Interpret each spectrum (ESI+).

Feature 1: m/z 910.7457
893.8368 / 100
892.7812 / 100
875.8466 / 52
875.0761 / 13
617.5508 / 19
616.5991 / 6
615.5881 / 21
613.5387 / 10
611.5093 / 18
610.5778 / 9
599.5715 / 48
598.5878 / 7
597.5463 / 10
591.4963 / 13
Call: Ion formula probably C57H100NO7+. This scan alone may not settle the call. Elutes at 24.7 min.

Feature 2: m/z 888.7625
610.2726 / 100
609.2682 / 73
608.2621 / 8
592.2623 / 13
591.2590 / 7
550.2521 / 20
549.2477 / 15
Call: Ion formula probably C55H102NO7+. Some main peaks are unassigned, so the spectrum may be mixed. Elutes at 24.7 min.

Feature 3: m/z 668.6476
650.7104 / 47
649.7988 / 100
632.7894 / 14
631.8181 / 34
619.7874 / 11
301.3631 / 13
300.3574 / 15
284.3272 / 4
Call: Likely inorganic or metal-containing ion. Elutes at 24.8 min.

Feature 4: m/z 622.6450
622.6509 / 100 [C41H84NO2+ (precursor)]
323.3302 / 44 [C22H43O+]
312.3251 / 4 [C20H42NO+]
295.2985 / 2 [C20H39O+]
267.2675 / 47 [C18H35O+]
Call: Ion formula probably C41H84NO2+. Elutes at 24.8 min.

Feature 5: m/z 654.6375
636.6271 / 100 [C41H82NO3+ loss of H2O]
618.6187 / 20 [C41H80NO2+ loss of 2 H2O]
354.3717 / 14 [C23H48NO+]
318.2996 / 24 [C18H40NO3+]
300.2888 / 58 [C18H38NO2+]
282.2784 / 53 [C18H36NO+]
265.2521 / 14 [C18H33O+]
264.2678 / 35 [C18H34N+]
252.2659 / 5
Call: Probably Cer 41:0;O3, C41H83NO4, as [M+H]+. Elutes at 24.8 min.

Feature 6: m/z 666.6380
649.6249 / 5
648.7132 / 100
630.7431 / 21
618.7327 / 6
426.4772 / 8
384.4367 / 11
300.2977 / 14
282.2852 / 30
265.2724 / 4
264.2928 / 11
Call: Ion formula probably C42H84NO4+. This scan alone may not settle the call. Some main peaks are unassigned, so the spectrum may be mixed. Elutes at 24.9 min.

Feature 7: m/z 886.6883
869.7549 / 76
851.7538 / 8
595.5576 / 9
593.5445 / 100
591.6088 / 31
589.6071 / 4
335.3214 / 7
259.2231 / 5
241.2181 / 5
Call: Ion formula C57H92NO6+; adduct and structure open. This scan alone may not settle the call. Elutes at 24.9 min.

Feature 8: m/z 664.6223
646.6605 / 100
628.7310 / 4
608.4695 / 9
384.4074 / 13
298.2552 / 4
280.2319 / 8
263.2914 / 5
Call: Ion formula C42H82NO4+; adduct and structure open. This scan alone may not settle the call. Some main peaks are unassigned, so the spectrum may be mixed. Elutes at 24.9 min.

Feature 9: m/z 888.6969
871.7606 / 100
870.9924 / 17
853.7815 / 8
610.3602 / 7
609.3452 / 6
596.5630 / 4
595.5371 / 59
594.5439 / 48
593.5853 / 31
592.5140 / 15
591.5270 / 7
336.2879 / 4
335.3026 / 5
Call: Ion formula C57H92NO6+; adduct and structure open. What was isolated is the M+2 isotope of that ion. Elutes at 24.9 min.

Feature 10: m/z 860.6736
843.7623 / 70
842.8046 / 25
825.8821 / 10
758.6112 / 6
597.6307 / 12 [C43H81+]
595.5438 / 100 [C41H71O2+]
593.5070 / 4 [C44H65+]
567.4897 / 7 [C42H63+]
565.4985 / 50 [C39H65O2+]
Call: Ion formula probably C55H90NO6+. Elutes at 24.9 min.

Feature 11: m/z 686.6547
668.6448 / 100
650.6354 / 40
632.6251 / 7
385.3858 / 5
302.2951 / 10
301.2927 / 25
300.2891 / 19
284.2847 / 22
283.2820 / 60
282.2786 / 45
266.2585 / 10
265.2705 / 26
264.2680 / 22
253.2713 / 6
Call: Ion formula probably C42H86NO5+. What was isolated is the M+2 isotope of that ion. Elutes at 24.9 min.

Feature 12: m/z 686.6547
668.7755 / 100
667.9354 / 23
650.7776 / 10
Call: Ion formula C42H86NO5+; adduct and structure open. What was isolated is the M+2 isotope of that ion. Elutes at 24.9 min.

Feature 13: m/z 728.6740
710.6640 / 100 [C44H88NO5+ loss of H2O]
692.6537 / 84 [C44H86NO4+ loss of 2 H2O]
674.6426 / 44 [C44H84NO3+ loss of 3 H2O]
328.3202 / 35 [C20H42NO2+]
310.3097 / 95 [C20H40NO+]
300.2889 / 32 [C18H38NO2+]
293.2833 / 19 [C20H37O+]
292.2992 / 44 [C20H38N+]
282.2784 / 94 [C18H36NO+]
280.2989 / 16 [C19H38N+]
265.2518 / 19 [C18H33O+]
264.2678 / 40 [C18H34N+]
252.2680 / 14 [C17H34N+]
95.0850 / 11 [C7H11+]
Call: Tentatively the lipid Cer 44:0;O5 (C44H89NO6, [M+H]+). Elutes at 24.9 min.

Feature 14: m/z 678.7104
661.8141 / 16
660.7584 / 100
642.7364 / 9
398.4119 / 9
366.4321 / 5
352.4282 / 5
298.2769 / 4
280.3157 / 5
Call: Likely inorganic or metal-containing ion. This scan alone may not settle the call. Elutes at 24.9 min.

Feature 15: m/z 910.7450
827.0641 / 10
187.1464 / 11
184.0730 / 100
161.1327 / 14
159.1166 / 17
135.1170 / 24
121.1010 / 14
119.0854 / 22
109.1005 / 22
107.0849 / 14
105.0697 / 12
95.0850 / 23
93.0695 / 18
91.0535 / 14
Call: Low-mass fragments fit 161.1327 C12H17+, 159.1166 C12H15+, 135.1170 C10H15+, 121.1010 C9H13+, 119.0854 C9H11+, 109.1005 C8H13+, 107.0849 C8H11+, 105.0697 C8H9+, 95.0850 C7H11+, 93.0695 C7H9+, 91.0535 C7H7+. Elutes at 25.0 min.

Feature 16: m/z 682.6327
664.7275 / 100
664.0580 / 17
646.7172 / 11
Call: Ion formula probably C42H84NO5+. Some main peaks are unassigned, so the spectrum may be mixed. Elutes at 25.0 min.

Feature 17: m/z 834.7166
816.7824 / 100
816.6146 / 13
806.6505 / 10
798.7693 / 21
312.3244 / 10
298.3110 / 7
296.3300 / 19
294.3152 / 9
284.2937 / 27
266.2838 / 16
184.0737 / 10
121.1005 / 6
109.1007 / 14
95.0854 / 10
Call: Low-mass fragments fit 121.1005 C9H13+, 109.1007 C8H13+, 95.0854 C7H11+. Elutes at 25.0 min.

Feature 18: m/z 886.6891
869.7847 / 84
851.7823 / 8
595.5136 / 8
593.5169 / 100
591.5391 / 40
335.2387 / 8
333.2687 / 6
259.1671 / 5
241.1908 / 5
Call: Ion formula C57H92NO6+; adduct and structure open. This scan alone may not settle the call. Elutes at 25.0 min.

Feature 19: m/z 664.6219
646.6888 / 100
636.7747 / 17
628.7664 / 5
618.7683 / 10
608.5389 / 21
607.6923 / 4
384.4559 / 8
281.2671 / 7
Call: Ion formula C42H82NO4+; adduct and structure open. This scan alone may not settle the call. Some main peaks are unassigned, so the spectrum may be mixed. Elutes at 25.0 min.

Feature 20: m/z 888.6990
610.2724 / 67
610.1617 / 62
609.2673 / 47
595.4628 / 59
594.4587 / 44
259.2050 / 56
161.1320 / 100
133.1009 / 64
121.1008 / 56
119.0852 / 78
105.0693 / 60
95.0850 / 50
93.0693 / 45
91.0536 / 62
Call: Ion formula probably C57H92NO6+. Elutes at 25.0 min.

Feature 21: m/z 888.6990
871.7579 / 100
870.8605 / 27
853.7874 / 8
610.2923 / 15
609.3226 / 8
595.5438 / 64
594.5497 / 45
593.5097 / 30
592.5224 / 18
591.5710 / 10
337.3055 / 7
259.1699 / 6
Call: Ion formula probably C57H92NO6+. What was isolated is the M+2 isotope of that ion. Elutes at 25.0 min.

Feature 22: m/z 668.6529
651.6467 / 100
650.6428 / 53 [C42H84NO3+ loss of H2O]
633.6365 / 20
632.6326 / 9 [C42H82NO2+ loss of 2 H2O]
369.3915 / 10
368.3879 / 16 [C24H50NO+]
318.2994 / 19 [C18H40NO3+]
301.2924 / 27
300.2889 / 65 [C18H38NO2+]
283.2819 / 26
282.2785 / 60 [C18H36NO+]
265.2665 / 18
265.2580 / 18
264.2679 / 39 [C18H34N+]
Call: Ion formula C42H86NO4+; adduct and structure open. Elutes at 25.1 min.

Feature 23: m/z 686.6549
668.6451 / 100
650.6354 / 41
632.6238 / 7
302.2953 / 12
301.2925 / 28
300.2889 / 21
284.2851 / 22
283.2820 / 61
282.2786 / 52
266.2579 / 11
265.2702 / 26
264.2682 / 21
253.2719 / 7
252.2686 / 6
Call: Neutral losses: H2O to 668.6451, 2 H2O to 650.6354. Elutes at 25.1 min.

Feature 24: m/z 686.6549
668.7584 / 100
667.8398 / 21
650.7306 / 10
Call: Ion formula C42H86NO5+; adduct and structure open. What was isolated is the M+2 isotope of that ion. Elutes at 25.1 min.

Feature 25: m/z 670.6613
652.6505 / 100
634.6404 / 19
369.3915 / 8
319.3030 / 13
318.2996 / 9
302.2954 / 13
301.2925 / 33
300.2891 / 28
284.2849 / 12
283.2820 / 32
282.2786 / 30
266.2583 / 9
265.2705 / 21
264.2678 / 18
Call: Ion formula probably C42H86NO4+. What was isolated is the M+2 isotope of that ion. Elutes at 25.1 min.

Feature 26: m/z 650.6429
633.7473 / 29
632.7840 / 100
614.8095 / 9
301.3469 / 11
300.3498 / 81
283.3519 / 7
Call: Ion formula C42H84NO3+; adduct and structure open. This scan alone may not settle the call. Some main peaks are unassigned, so the spectrum may be mixed. Elutes at 25.1 min.

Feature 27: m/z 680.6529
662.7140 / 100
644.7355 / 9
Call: Ion formula C43H86NO4+; adduct and structure open. This scan alone may not settle the call. Some main peaks are unassigned, so the spectrum may be mixed. Elutes at 25.1 min.

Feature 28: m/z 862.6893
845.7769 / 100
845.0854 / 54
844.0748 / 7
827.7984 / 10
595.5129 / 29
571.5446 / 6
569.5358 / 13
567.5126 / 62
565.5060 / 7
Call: Ion formula probably C55H92NO6+. Some main peaks are unassigned, so the spectrum may be mixed. Elutes at 25.1 min.

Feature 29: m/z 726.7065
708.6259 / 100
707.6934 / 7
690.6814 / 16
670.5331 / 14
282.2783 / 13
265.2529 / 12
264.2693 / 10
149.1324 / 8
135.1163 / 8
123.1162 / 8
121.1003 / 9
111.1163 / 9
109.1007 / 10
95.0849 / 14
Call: Low-mass fragments fit 149.1324 C11H17+, 135.1163 C10H15+, 123.1162 C9H15+, 121.1003 C9H13+, 111.1163 C8H15+, 109.1007 C8H13+, 95.0849 C7H11+. Elutes at 25.1 min.

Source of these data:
Source given for the study: soil microbial community
Acquired on: LTQ Orbitrap Velos Pro
Time: 20 min after wet-up
Material: arid grassland soil
Method: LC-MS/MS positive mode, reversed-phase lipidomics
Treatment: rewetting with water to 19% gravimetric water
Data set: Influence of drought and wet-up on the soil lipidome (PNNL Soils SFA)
